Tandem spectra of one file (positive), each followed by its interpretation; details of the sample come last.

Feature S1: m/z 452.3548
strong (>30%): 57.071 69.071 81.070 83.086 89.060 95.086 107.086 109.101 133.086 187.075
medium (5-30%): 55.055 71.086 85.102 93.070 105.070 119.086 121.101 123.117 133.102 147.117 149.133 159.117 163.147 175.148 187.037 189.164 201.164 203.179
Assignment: Fragments with one fitting formula: 149.133 C11H17+, 119.086 C9H11+, 109.101 C8H13+, 107.086 C8H11+, 105.070 C8H9+, 95.086 C7H11+, 93.070 C7H9+, 89.060 C4H9O2+, 85.102 C6H13+, 83.086 C6H11+, 81.070 C6H9+, 71.086 C5H11+, 69.071 C5H9+, 57.071 C4H9+, 55.055 C4H7+. Possible markers: 89.060 (polyethylene glycol unit). Elutes at 8.5 min.

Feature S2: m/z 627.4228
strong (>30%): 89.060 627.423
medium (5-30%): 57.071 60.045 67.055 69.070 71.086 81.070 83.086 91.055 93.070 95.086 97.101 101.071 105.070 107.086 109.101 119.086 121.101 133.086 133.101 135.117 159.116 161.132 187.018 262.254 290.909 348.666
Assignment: Fragments with one fitting formula: 119.086 C9H11+, 109.101 C8H13+, 107.086 C8H11+, 105.070 C8H9+, 101.071 C4H9N2O+, 97.101 C7H13+, 95.086 C7H11+, 93.070 C7H9+, 91.055 C7H7+, 89.060 C4H9O2+, 83.086 C6H11+, 81.070 C6H9+, 71.086 C5H11+, 69.070 C5H9+, 67.055 C5H7+, 60.045 C2H6NO+, 57.071 C4H9+. Possible markers: 91.055 (benzyl or tropylium), 89.060 (polyethylene glycol unit). Elutes at 8.5 min.

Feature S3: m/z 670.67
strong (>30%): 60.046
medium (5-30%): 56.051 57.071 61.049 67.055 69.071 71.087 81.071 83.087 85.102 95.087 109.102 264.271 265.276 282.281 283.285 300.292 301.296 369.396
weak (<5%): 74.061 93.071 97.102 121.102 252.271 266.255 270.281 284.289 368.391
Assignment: Fragments with one fitting formula: 109.102 C8H13+, 85.102 C6H13+. Elutes at 8.5 min.

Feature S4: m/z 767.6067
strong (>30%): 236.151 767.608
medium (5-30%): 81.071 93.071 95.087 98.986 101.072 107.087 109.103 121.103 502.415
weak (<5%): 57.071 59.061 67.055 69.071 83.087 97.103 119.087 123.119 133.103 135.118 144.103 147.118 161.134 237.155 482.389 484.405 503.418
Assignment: Fragments with one fitting formula: 95.087 C7H11+. Elutes at 8.5 min.

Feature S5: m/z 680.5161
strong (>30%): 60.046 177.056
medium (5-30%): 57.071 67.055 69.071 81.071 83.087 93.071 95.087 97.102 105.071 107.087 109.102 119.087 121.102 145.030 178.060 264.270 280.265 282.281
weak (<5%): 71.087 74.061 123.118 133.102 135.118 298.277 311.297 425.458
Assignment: Fragments with one fitting formula: 119.087 C9H11+, 105.071 C8H9+, 97.102 C7H13+, 93.071 C7H9+, 57.071 C4H9+. Elutes at 8.5 min.

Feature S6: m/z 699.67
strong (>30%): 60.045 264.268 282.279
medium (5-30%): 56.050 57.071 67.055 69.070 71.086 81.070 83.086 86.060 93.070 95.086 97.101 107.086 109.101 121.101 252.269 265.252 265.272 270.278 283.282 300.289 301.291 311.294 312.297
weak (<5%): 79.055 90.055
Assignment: Likely the lipid Cer 43:0;O4 (C43H87NO5, [M+H]+). The selected precursor is its M+1 isotope peak. Elutes at 8.6 min.

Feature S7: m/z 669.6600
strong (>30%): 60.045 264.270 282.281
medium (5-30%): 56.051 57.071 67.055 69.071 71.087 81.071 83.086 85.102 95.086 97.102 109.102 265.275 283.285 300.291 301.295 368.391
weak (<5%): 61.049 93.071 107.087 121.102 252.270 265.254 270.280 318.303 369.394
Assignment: Tentatively the lipid Cer 42:0;O3 (C42H85NO4, [M+H]+). The selected precursor is its M+1 isotope peak. Elutes at 8.6 min.

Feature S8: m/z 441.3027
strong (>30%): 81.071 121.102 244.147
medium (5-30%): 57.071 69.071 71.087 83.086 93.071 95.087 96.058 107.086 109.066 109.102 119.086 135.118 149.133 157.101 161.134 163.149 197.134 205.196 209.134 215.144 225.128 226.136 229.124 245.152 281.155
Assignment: Fragments with one fitting formula: 163.149 C12H19+, 157.101 C12H13+, 149.133 C11H17+, 119.086 C9H11+, 109.102 C8H13+, 109.066 C7H9O+, 107.086 C8H11+, 95.087 C7H11+, 93.071 C7H9+, 83.086 C6H11+, 81.071 C6H9+, 69.071 C5H9+. Elutes at 8.6 min.

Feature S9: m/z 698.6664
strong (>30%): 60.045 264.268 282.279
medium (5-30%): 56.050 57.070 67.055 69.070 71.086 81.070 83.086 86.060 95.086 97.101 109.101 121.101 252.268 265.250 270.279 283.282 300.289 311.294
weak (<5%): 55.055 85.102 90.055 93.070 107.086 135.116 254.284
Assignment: Fragments with one fitting formula: 109.101 C8H13+, 97.101 C7H13+, 95.086 C7H11+, 86.060 C4H8NO+, 83.086 C6H11+, 81.070 C6H9+, 71.086 C5H11+, 69.070 C5H9+, 67.055 C5H7+, 60.045 C2H6NO+, 57.070 C4H9+, 56.050 C3H6N+. Elutes at 8.6 min.

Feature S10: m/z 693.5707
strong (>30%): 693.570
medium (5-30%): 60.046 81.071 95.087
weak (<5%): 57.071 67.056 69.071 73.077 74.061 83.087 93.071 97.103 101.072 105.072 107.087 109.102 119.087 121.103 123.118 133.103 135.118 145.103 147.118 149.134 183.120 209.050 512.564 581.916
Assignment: Fragments with one fitting formula: 119.087 C9H11+. Elutes at 8.6 min.

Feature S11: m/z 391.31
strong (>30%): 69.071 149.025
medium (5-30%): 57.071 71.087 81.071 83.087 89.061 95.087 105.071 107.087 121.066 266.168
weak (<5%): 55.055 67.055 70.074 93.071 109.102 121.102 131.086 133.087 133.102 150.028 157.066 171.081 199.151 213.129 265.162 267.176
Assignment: Fragments with one fitting formula: 107.087 C8H11+, 105.071 C8H9+, 95.087 C7H11+, 81.071 C6H9+. Elutes at 8.8 min.

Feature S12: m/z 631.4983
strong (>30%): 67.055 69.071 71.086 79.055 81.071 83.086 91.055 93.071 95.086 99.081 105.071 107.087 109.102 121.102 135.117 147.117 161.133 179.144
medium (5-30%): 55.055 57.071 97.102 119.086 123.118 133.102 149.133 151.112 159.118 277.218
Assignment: Fragments with one fitting formula: 151.112 C10H15O+, 149.133 C11H17+, 119.086 C9H11+, 109.102 C8H13+, 107.087 C8H11+, 105.071 C8H9+, 99.081 C6H11O+, 97.102 C7H13+, 95.086 C7H11+, 93.071 C7H9+, 91.055 C7H7+, 83.086 C6H11+, 81.071 C6H9+, 79.055 C6H7+, 71.086 C5H11+, 69.071 C5H9+, 67.055 C5H7+, 57.071 C4H9+, 55.055 C4H7+. Possible markers: 91.055 (benzyl or tropylium). Elutes at 8.8 min.

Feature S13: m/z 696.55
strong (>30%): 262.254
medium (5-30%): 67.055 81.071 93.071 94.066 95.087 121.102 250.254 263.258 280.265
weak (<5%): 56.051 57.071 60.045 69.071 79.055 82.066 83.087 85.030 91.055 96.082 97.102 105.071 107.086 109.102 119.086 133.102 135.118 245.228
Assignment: Fragments with one fitting formula: 95.087 C7H11+, 94.066 C6H8N+, 93.071 C7H9+, 81.071 C6H9+, 67.055 C5H7+. Elutes at 8.9 min.

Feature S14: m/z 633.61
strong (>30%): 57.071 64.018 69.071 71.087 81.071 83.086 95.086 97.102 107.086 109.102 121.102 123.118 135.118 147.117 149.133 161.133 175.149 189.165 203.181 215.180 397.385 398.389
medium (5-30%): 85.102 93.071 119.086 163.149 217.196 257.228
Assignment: Fragments with one fitting formula: 163.149 C12H19+, 149.133 C11H17+, 119.086 C9H11+, 109.102 C8H13+, 107.086 C8H11+, 97.102 C7H13+, 95.086 C7H11+, 93.071 C7H9+, 85.102 C6H13+, 83.086 C6H11+, 81.071 C6H9+, 69.071 C5H9+, 64.018 C4H2N+. Elutes at 8.9 min.

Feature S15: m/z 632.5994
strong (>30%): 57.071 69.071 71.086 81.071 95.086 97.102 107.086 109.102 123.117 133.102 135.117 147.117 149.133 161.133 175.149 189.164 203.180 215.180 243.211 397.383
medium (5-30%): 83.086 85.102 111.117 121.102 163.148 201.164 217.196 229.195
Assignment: Fragments with one fitting formula: 163.148 C12H19+, 149.133 C11H17+, 111.117 C8H15+, 109.102 C8H13+, 107.086 C8H11+, 97.102 C7H13+, 95.086 C7H11+, 85.102 C6H13+, 83.086 C6H11+, 81.071 C6H9+, 71.086 C5H11+, 69.071 C5H9+, 57.071 C4H9+. Elutes at 8.9 min.

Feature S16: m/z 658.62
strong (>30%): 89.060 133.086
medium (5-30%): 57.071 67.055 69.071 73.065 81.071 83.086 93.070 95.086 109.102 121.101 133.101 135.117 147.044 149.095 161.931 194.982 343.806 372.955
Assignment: Fragments with one fitting formula: 109.102 C8H13+, 95.086 C7H11+, 93.070 C7H9+, 89.060 C4H9O2+, 83.086 C6H11+, 81.071 C6H9+, 73.065 C4H9O+, 69.071 C5H9+, 67.055 C5H7+, 57.071 C4H9+. Possible markers: 89.060 (polyethylene glycol unit). Elutes at 8.9 min.

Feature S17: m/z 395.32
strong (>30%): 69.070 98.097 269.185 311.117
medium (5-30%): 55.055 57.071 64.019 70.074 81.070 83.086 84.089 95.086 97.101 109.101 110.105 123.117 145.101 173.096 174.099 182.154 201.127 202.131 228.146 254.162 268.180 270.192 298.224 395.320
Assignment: Fragments with one fitting formula: 109.101 C8H13+, 98.097 C6H12N+, 97.101 C7H13+, 95.086 C7H11+, 83.086 C6H11+, 81.070 C6H9+, 69.070 C5H9+, 64.019 C4H2N+, 57.071 C4H9+, 55.055 C4H7+. Elutes at 9.0 min.

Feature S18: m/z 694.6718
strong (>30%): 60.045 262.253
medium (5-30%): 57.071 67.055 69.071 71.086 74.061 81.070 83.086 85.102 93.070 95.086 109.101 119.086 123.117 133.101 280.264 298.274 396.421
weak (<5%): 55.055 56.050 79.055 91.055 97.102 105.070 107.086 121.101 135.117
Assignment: Fragments with one fitting formula: 119.086 C9H11+, 109.101 C8H13+, 95.086 C7H11+, 93.070 C7H9+, 85.102 C6H13+, 83.086 C6H11+, 81.070 C6H9+, 74.061 C3H8NO+, 71.086 C5H11+, 69.071 C5H9+, 67.055 C5H7+, 60.045 C2H6NO+, 57.071 C4H9+. Elutes at 9.6 min.

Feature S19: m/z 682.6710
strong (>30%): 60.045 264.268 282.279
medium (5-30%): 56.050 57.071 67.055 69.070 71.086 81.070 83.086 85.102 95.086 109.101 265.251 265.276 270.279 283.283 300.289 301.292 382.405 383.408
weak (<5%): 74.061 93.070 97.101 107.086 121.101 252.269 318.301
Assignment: Fragments with one fitting formula: 109.101 C8H13+, 95.086 C7H11+, 85.102 C6H13+, 83.086 C6H11+, 81.070 C6H9+, 71.086 C5H11+, 69.070 C5H9+, 67.055 C5H7+, 60.045 C2H6NO+, 57.071 C4H9+, 56.050 C3H6N+. Elutes at 10.0 min.

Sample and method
Organism or sample type: Euphorbiaceae
MS platform: Q-Exactive Plus
Preparation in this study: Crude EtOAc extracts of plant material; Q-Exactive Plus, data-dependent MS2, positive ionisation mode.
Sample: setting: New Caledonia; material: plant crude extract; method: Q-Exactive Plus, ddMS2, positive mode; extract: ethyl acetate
Data set: New Caledonian Euphorbiaceae part1
Tags: euphorbiaceae, new-caledonia
